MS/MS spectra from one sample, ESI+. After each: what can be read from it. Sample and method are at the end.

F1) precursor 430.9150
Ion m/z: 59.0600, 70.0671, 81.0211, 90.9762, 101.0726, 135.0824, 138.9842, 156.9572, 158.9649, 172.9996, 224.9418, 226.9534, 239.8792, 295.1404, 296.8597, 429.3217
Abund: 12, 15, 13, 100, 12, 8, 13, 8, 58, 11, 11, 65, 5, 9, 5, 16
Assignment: Reads as salt cluster ion (C6H6O12Na7+). Confidence 0.84. tR 1143 s.

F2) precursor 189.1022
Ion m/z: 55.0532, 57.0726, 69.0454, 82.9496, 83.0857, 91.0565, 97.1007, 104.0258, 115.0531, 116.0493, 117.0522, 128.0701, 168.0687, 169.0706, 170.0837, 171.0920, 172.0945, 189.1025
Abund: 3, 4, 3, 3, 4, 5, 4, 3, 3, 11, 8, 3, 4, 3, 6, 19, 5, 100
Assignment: C11H13N2O+; most likely C11H12N2O as [M+H]+. No structure assigned. tR 1156 s.

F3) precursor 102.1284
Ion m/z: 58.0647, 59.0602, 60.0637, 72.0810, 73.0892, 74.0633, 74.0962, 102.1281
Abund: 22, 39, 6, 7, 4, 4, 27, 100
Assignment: Precursor loses C2H4 to 74.0962. Small ions: 74.0962 C4H12N+, 72.0810 C4H10N+, 58.0647 C3H8N+. tR 1230 s.

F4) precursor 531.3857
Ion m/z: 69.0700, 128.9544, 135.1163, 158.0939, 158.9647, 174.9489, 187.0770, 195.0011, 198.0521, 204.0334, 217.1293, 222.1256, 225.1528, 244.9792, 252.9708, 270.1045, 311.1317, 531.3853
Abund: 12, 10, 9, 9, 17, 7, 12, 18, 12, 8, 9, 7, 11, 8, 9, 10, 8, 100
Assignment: Small ions: 69.0700 C5H9+. tR 1129 s.

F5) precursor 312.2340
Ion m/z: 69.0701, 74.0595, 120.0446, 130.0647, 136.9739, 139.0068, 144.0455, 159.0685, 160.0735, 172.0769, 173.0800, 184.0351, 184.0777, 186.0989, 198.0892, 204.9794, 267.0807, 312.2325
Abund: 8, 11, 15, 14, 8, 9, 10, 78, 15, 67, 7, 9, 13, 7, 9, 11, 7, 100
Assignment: Small ions: 74.0595 C3H8NO+, 69.0701 C5H9+. tR 987 s.

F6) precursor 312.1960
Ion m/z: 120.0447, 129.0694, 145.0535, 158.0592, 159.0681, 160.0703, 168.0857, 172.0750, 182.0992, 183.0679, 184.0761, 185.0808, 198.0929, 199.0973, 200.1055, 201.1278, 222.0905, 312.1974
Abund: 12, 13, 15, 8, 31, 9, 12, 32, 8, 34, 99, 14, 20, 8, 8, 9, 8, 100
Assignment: Small ions: 129.0694 C10H9+. tR 790 s.

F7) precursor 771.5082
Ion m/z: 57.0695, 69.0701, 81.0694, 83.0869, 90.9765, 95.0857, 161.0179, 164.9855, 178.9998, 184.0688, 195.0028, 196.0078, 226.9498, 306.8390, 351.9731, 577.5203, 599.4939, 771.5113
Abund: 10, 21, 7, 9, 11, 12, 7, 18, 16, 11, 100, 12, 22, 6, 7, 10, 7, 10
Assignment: Small ions: 95.0857 C7H11+, 81.0694 C6H9+, 69.0701 C5H9+, 57.0695 C4H9+. tR 1099 s.

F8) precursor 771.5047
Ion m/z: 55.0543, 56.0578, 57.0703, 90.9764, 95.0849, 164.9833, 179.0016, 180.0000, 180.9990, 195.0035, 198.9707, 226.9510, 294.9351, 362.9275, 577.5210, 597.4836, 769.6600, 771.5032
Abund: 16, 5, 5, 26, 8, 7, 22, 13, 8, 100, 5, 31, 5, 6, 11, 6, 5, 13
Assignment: Small ions: 57.0703 C4H9+, 55.0543 C4H7+. tR 1219 s.

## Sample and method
Organism: Pseudomonas aeruginosa
MS platform: timsTOF Pro
Sample: material: bacterial cell pellet; medium: LB medium; extract: methanol; method: reversed-phase C18 LC-MS, ESI positive, timsTOF Pro; time: grown to OD600 about 2; strain: isolate CH4528
Dataset: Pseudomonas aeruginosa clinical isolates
